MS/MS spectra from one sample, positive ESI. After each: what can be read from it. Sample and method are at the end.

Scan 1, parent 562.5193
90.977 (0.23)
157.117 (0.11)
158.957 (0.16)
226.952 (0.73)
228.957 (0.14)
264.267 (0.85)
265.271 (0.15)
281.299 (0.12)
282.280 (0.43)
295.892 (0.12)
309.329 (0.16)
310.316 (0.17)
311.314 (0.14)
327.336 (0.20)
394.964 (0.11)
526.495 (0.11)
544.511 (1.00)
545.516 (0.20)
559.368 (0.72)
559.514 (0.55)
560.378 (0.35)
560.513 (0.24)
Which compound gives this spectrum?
Mass differences fit 2 H2O to 526.495. A weak lead: Cer 36:3;O2, C36H67NO3, [M+H]+. Observed at 9.4 min.

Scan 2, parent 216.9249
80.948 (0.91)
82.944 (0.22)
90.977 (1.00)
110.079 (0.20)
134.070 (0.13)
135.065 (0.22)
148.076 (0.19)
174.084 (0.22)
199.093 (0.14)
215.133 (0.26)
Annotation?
Likely salt cluster ion: C2O2ClF3Na3+. This scan alone may not settle the call. Observed at 9.2 min.

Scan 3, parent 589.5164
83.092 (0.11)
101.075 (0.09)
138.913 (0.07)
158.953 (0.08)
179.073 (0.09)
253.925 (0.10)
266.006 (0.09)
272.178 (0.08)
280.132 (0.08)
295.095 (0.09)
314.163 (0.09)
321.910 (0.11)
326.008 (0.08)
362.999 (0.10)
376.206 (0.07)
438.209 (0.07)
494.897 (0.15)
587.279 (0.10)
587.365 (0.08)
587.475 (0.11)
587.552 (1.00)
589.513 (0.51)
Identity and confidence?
Tentative composition C36H70NaO4+. This scan alone may not settle the call. Observed at 9.5 min.

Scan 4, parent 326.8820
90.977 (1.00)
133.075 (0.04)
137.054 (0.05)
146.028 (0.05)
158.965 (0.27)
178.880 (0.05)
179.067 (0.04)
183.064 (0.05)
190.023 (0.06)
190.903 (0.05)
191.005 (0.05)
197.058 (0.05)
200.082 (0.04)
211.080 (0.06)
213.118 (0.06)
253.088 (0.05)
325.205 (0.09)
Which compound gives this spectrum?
Likely inorganic or metal-containing ion. Observed at 9.3 min.

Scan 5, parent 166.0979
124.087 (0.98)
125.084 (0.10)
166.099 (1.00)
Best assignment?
Mass differences fit C2H2O to 124.087. Ion C8H12N3O+, likely [M+H]+ of C8H11N3O; structure open. Class: Organonitrogen compounds. This scan alone may not settle the call. Observed at 9.4 min.
Structure candidates for C8H11N3O [M+H]+, most likely first: N-(2,5-dimethylpyrimidin-4-yl)acetamide, CC(=O)Nc1nc(C)ncc1C (in silico), p=0.06 | N-(2,6-dimethylpyrimidin-4-yl)acetamide, CC(=O)Nc1cc(C)nc(C)n1 (in silico), p=0.05 | N-(4,6-dimethylpyrimidin-2-yl)acetamide, CC(=O)Nc1nc(C)cc(C)n1, p=0.05 | none of these, p=0.84

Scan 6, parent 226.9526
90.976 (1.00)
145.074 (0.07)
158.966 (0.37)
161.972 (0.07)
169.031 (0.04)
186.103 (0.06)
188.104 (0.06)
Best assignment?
Likely inorganic or metal-containing ion. Observed at 9.1 min.

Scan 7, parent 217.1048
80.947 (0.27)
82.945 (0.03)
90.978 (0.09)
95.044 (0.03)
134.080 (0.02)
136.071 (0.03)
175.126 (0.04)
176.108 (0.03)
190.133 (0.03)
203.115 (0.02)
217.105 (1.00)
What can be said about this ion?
Likely inorganic or metal-containing ion. Observed at 9.2 min.

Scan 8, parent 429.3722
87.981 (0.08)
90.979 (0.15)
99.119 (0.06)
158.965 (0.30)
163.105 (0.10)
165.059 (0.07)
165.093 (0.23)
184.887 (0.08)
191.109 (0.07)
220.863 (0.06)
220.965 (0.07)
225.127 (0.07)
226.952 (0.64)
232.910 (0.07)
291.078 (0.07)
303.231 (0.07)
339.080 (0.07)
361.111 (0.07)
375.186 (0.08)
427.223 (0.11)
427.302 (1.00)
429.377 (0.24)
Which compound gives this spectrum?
The ion is C29H49O2+. This scan alone may not settle the call. Some main peaks are unassigned, so the spectrum may be mixed. Observed at 9.1 min.

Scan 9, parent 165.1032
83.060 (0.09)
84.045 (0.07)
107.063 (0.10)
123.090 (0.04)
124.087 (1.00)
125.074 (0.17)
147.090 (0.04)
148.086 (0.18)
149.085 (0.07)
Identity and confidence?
Tentative composition C9H13N2O+. Another ion of the same compound would help confirm this. Observed at 9.3 min.

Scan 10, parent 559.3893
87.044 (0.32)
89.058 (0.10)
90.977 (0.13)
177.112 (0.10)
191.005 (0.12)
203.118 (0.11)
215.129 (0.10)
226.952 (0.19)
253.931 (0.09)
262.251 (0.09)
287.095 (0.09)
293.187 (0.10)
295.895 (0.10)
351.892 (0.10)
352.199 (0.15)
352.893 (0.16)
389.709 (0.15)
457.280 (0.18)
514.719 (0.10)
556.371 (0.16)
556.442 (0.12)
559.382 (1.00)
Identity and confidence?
Small ions: 87.044 C4H7O2+. Observed at 9.1 min.

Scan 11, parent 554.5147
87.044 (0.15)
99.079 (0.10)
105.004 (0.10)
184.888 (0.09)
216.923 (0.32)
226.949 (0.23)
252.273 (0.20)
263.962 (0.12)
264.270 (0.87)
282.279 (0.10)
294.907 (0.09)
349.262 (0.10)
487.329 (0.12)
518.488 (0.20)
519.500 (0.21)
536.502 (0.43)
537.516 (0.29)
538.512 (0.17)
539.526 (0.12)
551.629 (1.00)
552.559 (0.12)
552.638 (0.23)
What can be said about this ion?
Mass differences fit H2O to 536.502, 2 H2O to 518.488. The ion is C34H68NO4+. This scan alone may not settle the call. Observed at 9.4 min.

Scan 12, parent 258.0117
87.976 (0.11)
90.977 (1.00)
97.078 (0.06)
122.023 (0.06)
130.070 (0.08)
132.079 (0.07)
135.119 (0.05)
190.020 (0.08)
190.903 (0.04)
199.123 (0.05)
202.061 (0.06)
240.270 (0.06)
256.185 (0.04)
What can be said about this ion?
Likely inorganic or metal-containing ion. Observed at 9.2 min.

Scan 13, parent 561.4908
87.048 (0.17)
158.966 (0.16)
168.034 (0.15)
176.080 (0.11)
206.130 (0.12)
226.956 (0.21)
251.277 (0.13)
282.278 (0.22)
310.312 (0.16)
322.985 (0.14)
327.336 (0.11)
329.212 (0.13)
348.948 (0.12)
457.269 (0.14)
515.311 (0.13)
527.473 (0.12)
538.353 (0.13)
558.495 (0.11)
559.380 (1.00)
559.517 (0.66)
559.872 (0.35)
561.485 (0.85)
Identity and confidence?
Tentative composition C34H66NaO4+. Another ion of the same compound would help confirm this. Some main peaks are unassigned, so the spectrum may be mixed. Observed at 9.3 min.

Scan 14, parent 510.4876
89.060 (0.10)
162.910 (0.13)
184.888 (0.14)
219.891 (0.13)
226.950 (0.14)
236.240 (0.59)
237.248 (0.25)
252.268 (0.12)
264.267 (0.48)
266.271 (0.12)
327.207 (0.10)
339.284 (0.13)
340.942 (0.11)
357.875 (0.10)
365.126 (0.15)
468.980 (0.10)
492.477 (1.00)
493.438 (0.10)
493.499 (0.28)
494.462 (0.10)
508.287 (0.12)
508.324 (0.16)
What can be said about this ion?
Mass differences fit H2O to 492.477. The ion is C32H64NO3+. This scan alone may not settle the call. Some main peaks are unassigned, so the spectrum may be mixed. Observed at 9.2 min.

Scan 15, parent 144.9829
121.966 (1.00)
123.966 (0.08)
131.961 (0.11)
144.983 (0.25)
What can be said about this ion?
Likely inorganic or metal-containing ion. Observed at 9.4 min.

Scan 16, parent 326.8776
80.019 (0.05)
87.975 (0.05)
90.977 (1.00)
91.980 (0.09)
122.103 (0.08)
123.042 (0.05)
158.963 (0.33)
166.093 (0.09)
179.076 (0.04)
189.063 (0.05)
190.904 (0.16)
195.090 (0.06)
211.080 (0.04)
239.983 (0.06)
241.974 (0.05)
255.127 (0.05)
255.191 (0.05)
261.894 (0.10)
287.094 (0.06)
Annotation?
Likely inorganic or metal-containing ion. Observed at 9.3 min.

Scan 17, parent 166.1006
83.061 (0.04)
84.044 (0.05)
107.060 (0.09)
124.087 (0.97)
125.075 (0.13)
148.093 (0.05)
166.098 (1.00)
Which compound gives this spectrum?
Ion C8H12N3O+, likely [M+H]+ of C8H11N3O; structure open. Observed at 9.3 min.
Structure candidates for C8H11N3O [M+H]+, most likely first: CC(=O)Nc1ccc(C)c(N)n1 (in silico), p=0.08 | N-(2,4-diaminophenyl)acetamide, CC(=O)Nc1ccc(N)cc1N, p=0.08 | CC(=O)Nc1nc(N)ccc1C (in silico), p=0.04 | CC(=O)Nc1cc(C)cc(N)n1 (in silico), p=0.04 | none of these, p=0.76

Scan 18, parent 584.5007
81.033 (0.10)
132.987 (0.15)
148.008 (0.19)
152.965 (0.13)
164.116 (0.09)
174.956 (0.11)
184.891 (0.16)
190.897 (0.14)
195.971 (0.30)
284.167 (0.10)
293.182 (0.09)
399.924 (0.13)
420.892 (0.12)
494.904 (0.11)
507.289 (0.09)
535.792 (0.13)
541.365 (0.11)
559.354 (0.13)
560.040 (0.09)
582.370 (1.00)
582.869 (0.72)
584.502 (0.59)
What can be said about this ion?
Tentative composition C36H67NNaO3+. Another ion of the same compound would help confirm this. Some main peaks are unassigned, so the spectrum may be mixed. Observed at 9.4 min.

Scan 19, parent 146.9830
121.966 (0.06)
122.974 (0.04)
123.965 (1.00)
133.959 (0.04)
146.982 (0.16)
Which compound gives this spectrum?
Likely inorganic or metal-containing ion. Observed at 9.4 min.

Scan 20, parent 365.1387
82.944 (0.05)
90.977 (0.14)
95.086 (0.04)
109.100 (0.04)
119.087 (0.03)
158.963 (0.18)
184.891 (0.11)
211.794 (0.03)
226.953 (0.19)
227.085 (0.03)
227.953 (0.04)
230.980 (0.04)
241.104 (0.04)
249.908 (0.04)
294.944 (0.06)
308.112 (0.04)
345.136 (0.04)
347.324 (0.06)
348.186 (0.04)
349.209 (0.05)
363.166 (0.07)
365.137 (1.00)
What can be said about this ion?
Tentative composition C20H22NaO5+. This scan alone may not settle the call. Observed at 9.4 min.

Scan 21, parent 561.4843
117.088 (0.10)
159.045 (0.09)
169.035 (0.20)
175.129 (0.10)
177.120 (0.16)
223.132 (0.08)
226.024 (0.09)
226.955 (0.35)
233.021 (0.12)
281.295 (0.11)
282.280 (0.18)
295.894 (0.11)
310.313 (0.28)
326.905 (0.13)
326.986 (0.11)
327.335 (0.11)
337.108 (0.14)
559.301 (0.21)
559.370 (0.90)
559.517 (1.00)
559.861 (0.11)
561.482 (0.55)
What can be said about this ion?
The ion is C34H66NaO4+. Another ion of the same compound would help confirm this. Some main peaks are unassigned, so the spectrum may be mixed. Observed at 9.3 min.

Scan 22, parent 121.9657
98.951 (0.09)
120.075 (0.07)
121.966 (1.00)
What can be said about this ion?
Likely inorganic or metal-containing ion. This scan alone may not settle the call. Observed at 9.4 min.

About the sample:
Organism or sample type: Homo sapiens
Acquired on: impact
Study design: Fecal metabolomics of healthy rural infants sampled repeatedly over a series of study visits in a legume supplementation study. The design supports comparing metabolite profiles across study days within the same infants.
Time: day 0
Clinical group: healthy
Method: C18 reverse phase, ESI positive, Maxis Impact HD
Extract: ethanol-water (9:1)
Material: feces
Title: Malawi Legume Study
